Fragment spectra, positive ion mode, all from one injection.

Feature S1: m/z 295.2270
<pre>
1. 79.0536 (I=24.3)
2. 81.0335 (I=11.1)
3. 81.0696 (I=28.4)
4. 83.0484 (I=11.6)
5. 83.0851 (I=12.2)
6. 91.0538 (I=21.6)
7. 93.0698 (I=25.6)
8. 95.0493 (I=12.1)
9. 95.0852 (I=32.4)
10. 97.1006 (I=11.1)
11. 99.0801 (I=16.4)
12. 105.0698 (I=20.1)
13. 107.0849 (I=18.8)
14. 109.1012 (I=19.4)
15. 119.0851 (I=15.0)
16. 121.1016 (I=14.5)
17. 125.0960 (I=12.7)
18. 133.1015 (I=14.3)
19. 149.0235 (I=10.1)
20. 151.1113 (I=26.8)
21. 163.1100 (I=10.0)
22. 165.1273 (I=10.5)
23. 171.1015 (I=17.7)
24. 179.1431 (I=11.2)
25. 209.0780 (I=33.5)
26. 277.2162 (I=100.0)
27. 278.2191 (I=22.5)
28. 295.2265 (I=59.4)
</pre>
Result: Tentatively the lipid FA 18:3;O (C18H30O3, [M+H]+). Retention time: 7.9 min.
Annotated peaks: m/z 79.0536 C6H7+; m/z 81.0335 C5H5O+; m/z 81.0696 C6H9+; m/z 83.0484 C5H7O+; m/z 83.0851 C6H11+; m/z 91.0538 C7H7+; m/z 93.0698 C7H9+; m/z 95.0493 C6H7O+; m/z 95.0852 C7H11+; m/z 97.1006 C7H13+; m/z 99.0801 C6H11O+; m/z 105.0698 C8H9+; m/z 107.0849 C8H11+; m/z 109.1012 C8H13+; m/z 119.0851 C9H11+; m/z 121.1016 C9H13+; m/z 125.0960 C8H13O+; m/z 133.1015 C10H13+; m/z 151.1113 C10H15O+; m/z 165.1273 C11H17O+; m/z 171.1015 C9H15O3+; m/z 179.1431 C12H19O+; m/z 277.2162 C18H29O2+ (H2O lost); m/z 295.2265 precursor

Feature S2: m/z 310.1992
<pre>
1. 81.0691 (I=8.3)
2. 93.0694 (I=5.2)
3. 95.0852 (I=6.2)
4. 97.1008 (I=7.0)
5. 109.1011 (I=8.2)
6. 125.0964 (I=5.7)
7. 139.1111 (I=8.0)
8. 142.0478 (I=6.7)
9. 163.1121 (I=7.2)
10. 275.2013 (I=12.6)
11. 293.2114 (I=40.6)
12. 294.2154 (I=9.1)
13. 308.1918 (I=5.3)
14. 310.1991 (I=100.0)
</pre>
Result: Composition C15H29NNaO4+; not identified further. Another ion of the same compound would help confirm this. Retention time: 9.4 min.

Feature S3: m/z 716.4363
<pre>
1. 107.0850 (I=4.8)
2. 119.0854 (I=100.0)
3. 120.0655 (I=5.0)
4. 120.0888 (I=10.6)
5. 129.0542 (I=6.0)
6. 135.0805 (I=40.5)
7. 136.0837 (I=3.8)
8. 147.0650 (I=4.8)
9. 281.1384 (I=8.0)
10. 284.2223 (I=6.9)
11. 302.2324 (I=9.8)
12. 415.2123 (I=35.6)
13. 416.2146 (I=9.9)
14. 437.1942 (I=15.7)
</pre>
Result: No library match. No formula scored well. By mass alone: 135.0805 C9H11O+, 129.0542 C6H9O3+, 120.0655 C4H10NO3+, 119.0854 C9H11+. Retention time: 10.2 min.

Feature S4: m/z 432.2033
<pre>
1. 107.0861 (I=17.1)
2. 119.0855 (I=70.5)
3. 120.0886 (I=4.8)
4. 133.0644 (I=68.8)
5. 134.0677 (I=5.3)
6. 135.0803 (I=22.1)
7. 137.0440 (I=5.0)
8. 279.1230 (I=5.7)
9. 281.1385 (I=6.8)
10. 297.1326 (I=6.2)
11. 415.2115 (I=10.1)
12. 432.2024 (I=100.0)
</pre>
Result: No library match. No formula scored well. By mass alone: 135.0803 C9H11O+, 119.0855 C9H11+. Retention time: 10.2 min.

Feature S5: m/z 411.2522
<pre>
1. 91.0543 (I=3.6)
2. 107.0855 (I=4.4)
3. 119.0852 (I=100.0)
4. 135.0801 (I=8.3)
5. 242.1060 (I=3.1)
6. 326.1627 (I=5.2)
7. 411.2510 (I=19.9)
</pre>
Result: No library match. Formula candidates: C21H36ClN4O2+ 0.12. By mass alone: 135.0801 C9H11O+, 119.0852 C9H11+. Retention time: 10.2 min.

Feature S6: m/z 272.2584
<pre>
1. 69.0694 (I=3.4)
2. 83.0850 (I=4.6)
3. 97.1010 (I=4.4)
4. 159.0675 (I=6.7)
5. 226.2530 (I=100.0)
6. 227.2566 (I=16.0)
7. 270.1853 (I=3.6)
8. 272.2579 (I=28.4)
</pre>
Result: Tentatively 2-aminohexadecanoic acid, CCCCCCCCCCCCCCC(N)C(=O)O or a related isomer (C16H33NO2, [M+H]+). Likely class: Carboxylic acids and derivatives. Retention time: 10.6 min.
Possible structures for C16H33NO2 [M+H]+ (probability): 2-aminohexadecanoic acid, CCCCCCCCCCCCCCC(N)C(=O)O: 53%; not listed: 47%
Annotated peaks: m/z 83.0850 C6H11+; m/z 97.1010 C7H13+; m/z 226.2530 C15H32N+ (CH2O2 lost); m/z 272.2579 precursor

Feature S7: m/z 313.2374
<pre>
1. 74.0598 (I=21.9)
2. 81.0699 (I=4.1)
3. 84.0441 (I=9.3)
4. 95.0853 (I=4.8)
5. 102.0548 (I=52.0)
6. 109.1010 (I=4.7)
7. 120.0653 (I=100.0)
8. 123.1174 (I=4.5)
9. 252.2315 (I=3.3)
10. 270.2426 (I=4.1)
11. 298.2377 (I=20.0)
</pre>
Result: Ion formula probably C18H33O4+. This spectrum alone may not be enough to confirm it. Some main peaks are unassigned, so the spectrum may be mixed. Retention time: 10.9 min.

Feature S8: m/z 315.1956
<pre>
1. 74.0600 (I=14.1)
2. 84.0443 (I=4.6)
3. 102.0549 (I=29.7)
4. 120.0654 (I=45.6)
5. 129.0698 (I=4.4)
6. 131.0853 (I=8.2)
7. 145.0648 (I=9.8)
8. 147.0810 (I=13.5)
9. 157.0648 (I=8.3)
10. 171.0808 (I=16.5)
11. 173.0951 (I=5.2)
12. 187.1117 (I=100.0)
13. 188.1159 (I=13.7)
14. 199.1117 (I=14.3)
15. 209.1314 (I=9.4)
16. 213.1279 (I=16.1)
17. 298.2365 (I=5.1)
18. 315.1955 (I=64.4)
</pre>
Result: Tentatively CC(C)c1ccc2c(c1)C(=O)CC1C(C)(C(=O)O)CCCC21C (C20H26O3, [M+H]+). Likely class: Prenol lipids. Retention time: 11.1 min.
Possible structures for C20H26O3 [M+H]+ (probability): CC(C)c1ccc2c(c1)C(=O)CC1C(C)(C(=O)O)CCCC21C: 64%; CC(C)c1ccc2c(c1)C(=O)CC1C(C)(C)CCCC21C(=O)O: 6%; CC(C)c1ccc2c(c1)C(=O)CC1C(C)(OC=O)CCCC21C: 5%; CC(C)c1ccc2c(c1)CC(=O)C1C(C)(C(=O)O)CCCC21C: 4%; CC(C)c1ccc2c(c1)C(=O)CC1(C)C(C(=O)O)CCCC21C: 4%; not listed: 17%
Annotated peaks: m/z 129.0698 C10H9+; m/z 131.0853 C10H11+; m/z 145.0648 C10H9O+; m/z 147.0810 C10H11O+; m/z 157.0648 C11H9O+; m/z 171.0808 C12H11O+; m/z 173.0951 C12H13O+; m/z 187.1117 C13H15O+; m/z 199.1117 C14H15O+; m/z 209.1314 C16H17+; m/z 213.1279 C15H17O+; m/z 315.1955 precursor

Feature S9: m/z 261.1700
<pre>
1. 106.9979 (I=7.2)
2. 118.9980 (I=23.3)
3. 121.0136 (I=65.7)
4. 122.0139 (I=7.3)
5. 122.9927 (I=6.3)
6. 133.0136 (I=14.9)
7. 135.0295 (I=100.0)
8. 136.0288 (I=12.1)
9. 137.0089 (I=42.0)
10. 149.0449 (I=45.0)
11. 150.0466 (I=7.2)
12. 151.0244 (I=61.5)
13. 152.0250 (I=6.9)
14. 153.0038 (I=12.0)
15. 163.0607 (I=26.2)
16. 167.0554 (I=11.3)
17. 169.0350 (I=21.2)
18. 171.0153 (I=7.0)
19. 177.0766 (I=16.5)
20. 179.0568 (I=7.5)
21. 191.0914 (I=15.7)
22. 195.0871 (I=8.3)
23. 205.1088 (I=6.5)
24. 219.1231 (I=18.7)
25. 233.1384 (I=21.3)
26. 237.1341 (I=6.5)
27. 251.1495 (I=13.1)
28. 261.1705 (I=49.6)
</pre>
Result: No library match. No formula scored well. Neutral losses: C2H4 to 233.1384, C3H6 to 219.1231. Retention time: 12.0 min.

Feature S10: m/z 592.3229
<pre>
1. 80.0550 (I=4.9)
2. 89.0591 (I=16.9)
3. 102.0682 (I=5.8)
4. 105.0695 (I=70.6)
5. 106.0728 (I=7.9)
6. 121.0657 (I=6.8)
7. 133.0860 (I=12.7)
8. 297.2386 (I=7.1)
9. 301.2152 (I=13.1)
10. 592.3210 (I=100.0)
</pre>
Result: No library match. No formula scored well. By mass alone: 133.0860 C6H13O3+, 105.0695 C8H9+, 89.0591 C4H9O2+. Often a marker: 133.0860 (polyethylene glycol unit), 89.0591 (polyethylene glycol unit); isomers are possible. Retention time: 12.2 min.

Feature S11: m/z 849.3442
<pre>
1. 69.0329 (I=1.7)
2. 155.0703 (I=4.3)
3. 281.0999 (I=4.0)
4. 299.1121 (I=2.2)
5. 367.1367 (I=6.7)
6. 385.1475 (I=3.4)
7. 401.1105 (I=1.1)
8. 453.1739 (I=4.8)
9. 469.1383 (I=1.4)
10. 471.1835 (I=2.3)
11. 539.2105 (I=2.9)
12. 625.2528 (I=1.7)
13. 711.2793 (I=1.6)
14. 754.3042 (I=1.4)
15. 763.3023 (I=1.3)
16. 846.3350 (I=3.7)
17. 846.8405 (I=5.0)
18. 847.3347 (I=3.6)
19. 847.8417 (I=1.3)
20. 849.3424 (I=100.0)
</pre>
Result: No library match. No formula scored well. By mass alone: 155.0703 C8H11O3+, 69.0329 C4H5O+. Retention time: 14.3 min.

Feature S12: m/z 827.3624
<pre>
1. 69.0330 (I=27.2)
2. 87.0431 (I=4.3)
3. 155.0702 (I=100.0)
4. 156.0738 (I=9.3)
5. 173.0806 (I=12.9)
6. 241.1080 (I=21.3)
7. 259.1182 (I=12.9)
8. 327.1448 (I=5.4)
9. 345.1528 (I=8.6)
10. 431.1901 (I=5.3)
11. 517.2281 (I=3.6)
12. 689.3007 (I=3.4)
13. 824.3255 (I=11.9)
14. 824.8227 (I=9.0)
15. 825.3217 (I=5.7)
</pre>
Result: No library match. No formula scored well. By mass alone: 173.0806 C8H13O4+, 155.0702 C8H11O3+, 69.0330 C4H5O+. Retention time: 14.3 min.

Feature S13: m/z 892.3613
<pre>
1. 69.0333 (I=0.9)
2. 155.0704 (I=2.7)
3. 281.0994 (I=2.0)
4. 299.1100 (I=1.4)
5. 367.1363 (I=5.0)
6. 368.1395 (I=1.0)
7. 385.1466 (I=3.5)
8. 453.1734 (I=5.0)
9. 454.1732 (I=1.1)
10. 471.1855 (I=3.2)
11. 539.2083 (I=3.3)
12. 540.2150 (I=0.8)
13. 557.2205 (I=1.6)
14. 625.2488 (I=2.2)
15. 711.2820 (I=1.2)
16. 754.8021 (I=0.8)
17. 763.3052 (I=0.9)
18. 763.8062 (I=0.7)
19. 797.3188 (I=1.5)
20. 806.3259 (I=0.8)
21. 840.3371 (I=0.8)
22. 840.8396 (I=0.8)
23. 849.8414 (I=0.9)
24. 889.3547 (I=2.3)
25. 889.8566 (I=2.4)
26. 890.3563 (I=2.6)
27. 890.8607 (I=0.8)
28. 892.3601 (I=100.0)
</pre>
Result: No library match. No formula scored well. By mass alone: 155.0704 C8H11O3+, 69.0333 C4H5O+. Retention time: 14.5 min.

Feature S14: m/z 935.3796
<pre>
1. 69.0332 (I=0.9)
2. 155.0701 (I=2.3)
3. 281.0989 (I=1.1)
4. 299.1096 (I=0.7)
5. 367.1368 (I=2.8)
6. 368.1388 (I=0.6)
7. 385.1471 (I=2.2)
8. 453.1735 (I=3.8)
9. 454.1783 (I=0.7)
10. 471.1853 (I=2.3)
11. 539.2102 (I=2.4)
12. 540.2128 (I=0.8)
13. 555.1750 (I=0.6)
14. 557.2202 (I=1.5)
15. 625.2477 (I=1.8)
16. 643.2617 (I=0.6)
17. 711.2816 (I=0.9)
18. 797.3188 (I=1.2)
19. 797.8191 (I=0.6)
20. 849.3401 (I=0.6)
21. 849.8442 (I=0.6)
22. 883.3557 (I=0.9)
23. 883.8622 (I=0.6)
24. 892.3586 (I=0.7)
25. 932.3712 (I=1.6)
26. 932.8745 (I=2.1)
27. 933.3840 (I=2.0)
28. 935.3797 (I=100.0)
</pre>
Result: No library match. No formula scored well. By mass alone: 155.0701 C8H11O3+, 69.0332 C4H5O+. Retention time: 14.8 min.

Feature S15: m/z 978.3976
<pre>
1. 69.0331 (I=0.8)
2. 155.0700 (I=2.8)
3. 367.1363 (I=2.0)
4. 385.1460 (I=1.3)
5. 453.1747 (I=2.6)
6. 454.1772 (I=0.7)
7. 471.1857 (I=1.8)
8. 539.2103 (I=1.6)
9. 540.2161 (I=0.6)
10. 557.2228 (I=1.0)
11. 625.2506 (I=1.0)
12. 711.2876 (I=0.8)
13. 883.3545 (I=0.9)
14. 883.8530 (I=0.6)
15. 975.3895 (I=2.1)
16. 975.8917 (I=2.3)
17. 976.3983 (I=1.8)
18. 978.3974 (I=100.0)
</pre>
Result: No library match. No formula scored well. By mass alone: 155.0700 C8H11O3+, 69.0331 C4H5O+. Retention time: 15.0 min.

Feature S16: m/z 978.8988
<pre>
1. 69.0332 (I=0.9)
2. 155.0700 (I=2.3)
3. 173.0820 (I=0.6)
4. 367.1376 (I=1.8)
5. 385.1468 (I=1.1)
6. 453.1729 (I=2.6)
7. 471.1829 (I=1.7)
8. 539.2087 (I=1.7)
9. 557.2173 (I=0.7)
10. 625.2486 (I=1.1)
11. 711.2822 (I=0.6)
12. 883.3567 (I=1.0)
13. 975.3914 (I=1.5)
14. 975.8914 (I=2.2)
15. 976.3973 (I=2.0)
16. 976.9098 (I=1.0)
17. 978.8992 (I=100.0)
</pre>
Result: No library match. No formula scored well. By mass alone: 173.0820 C9H9N4+, 155.0700 C8H11O3+, 69.0332 C4H5O+. Retention time: 15.0 min.

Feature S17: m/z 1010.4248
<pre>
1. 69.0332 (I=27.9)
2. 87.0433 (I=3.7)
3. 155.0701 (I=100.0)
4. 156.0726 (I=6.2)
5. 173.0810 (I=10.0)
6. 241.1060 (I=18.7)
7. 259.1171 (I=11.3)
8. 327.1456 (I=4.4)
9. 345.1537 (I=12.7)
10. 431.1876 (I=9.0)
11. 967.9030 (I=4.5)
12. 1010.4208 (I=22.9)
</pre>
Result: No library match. No formula scored well. By mass alone: 173.0810 C8H13O4+, 155.0701 C8H11O3+, 69.0332 C4H5O+. Retention time: 15.2 min.

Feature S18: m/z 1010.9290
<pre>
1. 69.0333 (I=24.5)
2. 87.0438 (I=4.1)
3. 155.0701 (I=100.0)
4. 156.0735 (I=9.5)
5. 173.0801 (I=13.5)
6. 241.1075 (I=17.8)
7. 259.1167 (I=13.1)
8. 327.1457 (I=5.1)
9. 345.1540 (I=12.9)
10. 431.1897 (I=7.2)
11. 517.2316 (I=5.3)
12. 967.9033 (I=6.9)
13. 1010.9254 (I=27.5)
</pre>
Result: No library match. No formula scored well. By mass alone: 155.0701 C8H11O3+, 69.0333 C4H5O+. Retention time: 15.2 min.

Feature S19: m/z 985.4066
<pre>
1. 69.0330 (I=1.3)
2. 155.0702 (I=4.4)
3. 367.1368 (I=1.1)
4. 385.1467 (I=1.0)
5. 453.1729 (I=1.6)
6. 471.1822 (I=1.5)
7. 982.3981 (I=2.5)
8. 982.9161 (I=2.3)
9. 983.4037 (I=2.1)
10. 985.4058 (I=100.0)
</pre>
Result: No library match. No formula scored well. By mass alone: 155.0702 C8H11O3+, 69.0330 C4H5O+. Retention time: 15.3 min.

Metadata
Organism or sample type: Burkholderia cenocepacia
Mass spectrometer: impact II
Preparation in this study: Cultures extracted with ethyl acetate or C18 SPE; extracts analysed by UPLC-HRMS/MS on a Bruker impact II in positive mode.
Genotype: hmgA mutant (pyomelanin-producing)
Method: positive mode, impact II
Strain: K56-2
Medium: synthetic CF sputum medium (SCFM2)
Data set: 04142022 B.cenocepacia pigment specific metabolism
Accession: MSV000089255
